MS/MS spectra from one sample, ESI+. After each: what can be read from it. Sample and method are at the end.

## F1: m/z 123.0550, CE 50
over 50%: 123.055 [precursor]
10 to 50%: 80.049 [C5H6N+ (loss of HNCO)]
up to 10%: 76.094
Result: Ion C6H7N2O+, likely [M+H]+ of C6H6N2O; structure open. This scan alone may not settle the call. Observed at 15.9 min.
Candidates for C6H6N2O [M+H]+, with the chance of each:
0.30 Nicotinamide, NC(=O)c1cccnc1
0.25 Isonicotinamide, NC(=O)c1ccncc1
0.45 other

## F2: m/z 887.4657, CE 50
over 50%: 110.071 [C5H8N3+]
10 to 50%: 93.044 [C5H5N2+]	94.079	94.092	120.081 [C8H10N+]	129.102 [C6H13N2O+]	396.297 [C20H38N5O3+]
Result: Likely Examorelin, Cc1[nH]c2ccccc2c1CC(NC(=O)C(N)Cc1cnc[nH]1)C(=O)NC(C)C(=O)NC(Cc1c[nH]c2ccccc12)C(=O)NC(Cc1ccccc1)C(=O)NC(CCCCN)C(N)=O or a close isomer (C47H58N12O6, [M+H]+). This scan alone may not settle the call. The spectrum may be mixed. Observed at 15.9 min.
Candidates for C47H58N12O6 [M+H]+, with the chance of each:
0.76 Examorelin, Cc1[nH]c2ccccc2c1CC(NC(=O)C(N)Cc1cnc[nH]1)C(=O)NC(C)C(=O)NC(Cc1c[nH]c2ccccc12)C(=O)NC(Cc1ccccc1)C(=O)NC(CCCCN)C(N)=O
0.24 other

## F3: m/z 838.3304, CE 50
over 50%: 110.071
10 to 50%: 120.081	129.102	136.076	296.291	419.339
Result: Fragments with one fitting formula: 136.076 C8H10NO+, 129.102 C6H13N2O+, 110.071 C5H8N3+. Formula: undetermined. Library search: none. The spectrum may be mixed. Observed at 15.9 min.

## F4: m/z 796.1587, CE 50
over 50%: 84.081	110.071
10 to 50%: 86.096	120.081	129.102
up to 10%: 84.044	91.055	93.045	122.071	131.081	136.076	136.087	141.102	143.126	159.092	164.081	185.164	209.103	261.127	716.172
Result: Fragments with one fitting formula: 141.102 C7H13N2O+, 136.087 C7H10N3+, 136.076 C8H10NO+, 129.102 C6H13N2O+, 122.071 C6H8N3+, 120.081 C8H10N+, 110.071 C5H8N3+, 93.045 C5H5N2+, 86.096 C5H12N+, 84.081 C5H10N+. Formula: undetermined. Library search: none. The spectrum may be mixed. Observed at 15.9 min.

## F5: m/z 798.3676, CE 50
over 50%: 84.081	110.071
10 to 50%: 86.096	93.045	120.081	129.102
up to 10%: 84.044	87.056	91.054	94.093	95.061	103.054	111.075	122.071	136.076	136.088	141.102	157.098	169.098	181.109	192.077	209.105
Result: Fragments with one fitting formula: 141.102 C7H13N2O+, 136.076 C8H10NO+, 129.102 C6H13N2O+, 120.081 C8H10N+, 110.071 C5H8N3+, 95.061 C5H7N2+, 93.045 C5H5N2+, 86.096 C5H12N+, 84.081 C5H10N+, 84.044 C4H6NO+. Formula: undetermined. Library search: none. The spectrum may be mixed. Observed at 15.9 min.

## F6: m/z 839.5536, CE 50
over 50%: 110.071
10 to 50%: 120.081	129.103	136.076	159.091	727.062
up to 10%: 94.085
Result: Fragments with one fitting formula: 159.091 C10H11N2+, 136.076 C8H10NO+, 129.103 C6H13N2O+, 120.081 C8H10N+, 110.071 C5H8N3+. Formula: undetermined. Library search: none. The spectrum may be mixed. Observed at 15.9 min.

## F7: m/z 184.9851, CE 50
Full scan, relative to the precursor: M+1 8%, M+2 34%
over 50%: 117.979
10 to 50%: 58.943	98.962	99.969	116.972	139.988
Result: Reads as inorganic or metal-containing ion. Observed at 15.9 min.

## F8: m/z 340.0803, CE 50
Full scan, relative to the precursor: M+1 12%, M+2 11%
over 50%: 84.044 [C4H6NO+]	85.040 [C3H5N2O+]	130.050 [C5H8NO3+]	131.045 [C4H7N2O3+]
10 to 50%: 67.039	96.858	175.094
Result: [M+H]+ of C10H17N3O8S; a weak lead is NC(CCC(=O)NC(CS(=O)O)C(=O)NCC(=O)O)C(=O)O or something close to it. This scan alone may not settle the call. Observed at 16.0 min.
Candidates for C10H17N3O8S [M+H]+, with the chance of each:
0.69 NC(CCC(=O)NC(CS(=O)O)C(=O)NCC(=O)O)C(=O)O
0.31 other

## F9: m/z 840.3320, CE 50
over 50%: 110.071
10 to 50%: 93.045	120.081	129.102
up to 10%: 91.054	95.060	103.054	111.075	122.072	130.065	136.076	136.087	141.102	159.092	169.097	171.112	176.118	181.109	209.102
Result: Fragments with one fitting formula: 169.097 C8H13N2O2+, 141.102 C7H13N2O+, 136.087 C7H10N3+, 136.076 C8H10NO+, 129.102 C6H13N2O+, 120.081 C8H10N+, 110.071 C5H8N3+, 103.054 C8H7+, 95.060 C5H7N2+, 93.045 C5H5N2+. Formula: undetermined. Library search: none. The spectrum may be mixed. Observed at 16.0 min.

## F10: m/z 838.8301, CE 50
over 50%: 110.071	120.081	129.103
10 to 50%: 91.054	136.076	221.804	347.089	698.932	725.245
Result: Fragments with one fitting formula: 136.076 C8H10NO+, 120.081 C8H10N+, 110.071 C5H8N3+, 91.054 C7H7+. Formula: undetermined. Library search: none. Observed at 16.0 min.

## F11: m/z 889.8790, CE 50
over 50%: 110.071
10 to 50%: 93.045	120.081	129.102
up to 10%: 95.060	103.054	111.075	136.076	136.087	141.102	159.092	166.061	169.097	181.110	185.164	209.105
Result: Fragments with one fitting formula: 169.097 C8H13N2O2+, 141.102 C7H13N2O+, 136.076 C8H10NO+, 129.102 C6H13N2O+, 120.081 C8H10N+, 110.071 C5H8N3+, 93.045 C5H5N2+. Formula: undetermined. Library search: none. The spectrum may be mixed. Observed at 16.0 min.

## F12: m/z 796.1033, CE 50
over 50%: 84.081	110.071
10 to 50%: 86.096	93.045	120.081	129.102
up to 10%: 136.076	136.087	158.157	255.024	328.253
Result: Fragments with one fitting formula: 136.087 C7H10N3+, 136.076 C8H10NO+, 129.102 C6H13N2O+, 120.081 C8H10N+, 110.071 C5H8N3+, 93.045 C5H5N2+, 86.096 C5H12N+, 84.081 C5H10N+. Formula: undetermined. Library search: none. The spectrum may be mixed. Observed at 16.0 min.

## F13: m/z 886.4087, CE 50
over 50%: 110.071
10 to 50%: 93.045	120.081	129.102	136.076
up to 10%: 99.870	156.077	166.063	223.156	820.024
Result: Fragments with one fitting formula: 136.076 C8H10NO+, 129.102 C6H13N2O+, 120.081 C8H10N+, 110.071 C5H8N3+, 93.045 C5H5N2+. Formula: undetermined. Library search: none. The spectrum may be mixed. Observed at 16.0 min.

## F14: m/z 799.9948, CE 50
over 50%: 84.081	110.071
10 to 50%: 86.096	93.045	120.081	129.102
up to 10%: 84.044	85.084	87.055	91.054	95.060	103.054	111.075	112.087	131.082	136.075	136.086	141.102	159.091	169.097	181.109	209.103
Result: Fragments with one fitting formula: 169.097 C8H13N2O2+, 141.102 C7H13N2O+, 136.075 C8H10NO+, 129.102 C6H13N2O+, 120.081 C8H10N+, 110.071 C5H8N3+, 103.054 C8H7+, 93.045 C5H5N2+, 86.096 C5H12N+, 84.081 C5H10N+, 84.044 C4H6NO+. Formula: undetermined. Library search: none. The spectrum may be mixed. Observed at 16.0 min.

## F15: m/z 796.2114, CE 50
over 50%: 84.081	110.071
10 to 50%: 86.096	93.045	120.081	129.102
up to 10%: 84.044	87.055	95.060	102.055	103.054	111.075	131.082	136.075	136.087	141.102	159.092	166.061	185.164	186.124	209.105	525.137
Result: Fragments with one fitting formula: 159.092 C10H11N2+, 141.102 C7H13N2O+, 136.075 C8H10NO+, 129.102 C6H13N2O+, 120.081 C8H10N+, 110.071 C5H8N3+, 103.054 C8H7+, 95.060 C5H7N2+, 93.045 C5H5N2+, 87.055 C3H7N2O+, 86.096 C5H12N+, 84.081 C5H10N+, 84.044 C4H6NO+. Formula: undetermined. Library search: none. The spectrum may be mixed. Observed at 16.0 min.

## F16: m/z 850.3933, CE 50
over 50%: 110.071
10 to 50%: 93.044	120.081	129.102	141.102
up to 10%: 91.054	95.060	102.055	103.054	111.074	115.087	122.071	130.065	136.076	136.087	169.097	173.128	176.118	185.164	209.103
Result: Fragments with one fitting formula: 141.102 C7H13N2O+, 136.076 C8H10NO+, 129.102 C6H13N2O+, 120.081 C8H10N+, 110.071 C5H8N3+, 95.060 C5H7N2+, 93.044 C5H5N2+. Formula: undetermined. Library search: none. The spectrum may be mixed. Observed at 16.0 min.

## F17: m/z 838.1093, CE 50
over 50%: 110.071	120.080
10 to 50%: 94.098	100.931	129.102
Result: Reads as multiply charged ion. This ion alone may not settle the call. The spectrum may be mixed. Observed at 16.0 min.

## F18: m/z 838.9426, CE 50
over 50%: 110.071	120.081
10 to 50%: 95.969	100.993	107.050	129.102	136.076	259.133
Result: Fragments with one fitting formula: 129.102 C6H13N2O+, 120.081 C8H10N+, 110.071 C5H8N3+. Formula: undetermined. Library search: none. The spectrum may be mixed. Observed at 16.0 min.

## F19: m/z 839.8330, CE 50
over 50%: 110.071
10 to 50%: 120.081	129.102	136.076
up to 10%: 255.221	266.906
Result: Fragments with one fitting formula: 136.076 C8H10NO+, 129.102 C6H13N2O+, 120.081 C8H10N+, 110.071 C5H8N3+. Formula: undetermined. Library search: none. The spectrum may be mixed. Observed at 16.0 min.

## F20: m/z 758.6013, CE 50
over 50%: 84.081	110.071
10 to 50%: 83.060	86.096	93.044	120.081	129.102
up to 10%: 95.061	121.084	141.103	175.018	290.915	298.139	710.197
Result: Fragments with one fitting formula: 129.102 C6H13N2O+, 120.081 C8H10N+, 110.071 C5H8N3+, 93.044 C5H5N2+, 86.096 C5H12N+, 84.081 C5H10N+, 83.060 C4H7N2+. Formula: undetermined. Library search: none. Observed at 16.0 min.

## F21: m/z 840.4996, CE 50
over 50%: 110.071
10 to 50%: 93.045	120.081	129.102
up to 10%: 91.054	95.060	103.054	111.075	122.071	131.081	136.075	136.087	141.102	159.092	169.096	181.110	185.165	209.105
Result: Fragments with one fitting formula: 141.102 C7H13N2O+, 136.075 C8H10NO+, 129.102 C6H13N2O+, 120.081 C8H10N+, 110.071 C5H8N3+, 93.045 C5H5N2+. Formula: undetermined. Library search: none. The spectrum may be mixed. Observed at 16.0 min.

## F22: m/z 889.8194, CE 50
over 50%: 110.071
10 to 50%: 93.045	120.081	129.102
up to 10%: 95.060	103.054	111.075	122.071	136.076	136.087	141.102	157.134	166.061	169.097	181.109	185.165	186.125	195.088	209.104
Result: Fragments with one fitting formula: 169.097 C8H13N2O2+, 141.102 C7H13N2O+, 136.076 C8H10NO+, 129.102 C6H13N2O+, 120.081 C8H10N+, 110.071 C5H8N3+, 95.060 C5H7N2+, 93.045 C5H5N2+. Formula: undetermined. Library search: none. The spectrum may be mixed. Observed at 16.0 min.

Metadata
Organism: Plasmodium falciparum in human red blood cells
Acquired on: Thermo Orbitrap Exploris 240
Dose: 41 µM
Strain: PfD7-GFP
Material: red blood cells
Time: 12 h
Health: infected
This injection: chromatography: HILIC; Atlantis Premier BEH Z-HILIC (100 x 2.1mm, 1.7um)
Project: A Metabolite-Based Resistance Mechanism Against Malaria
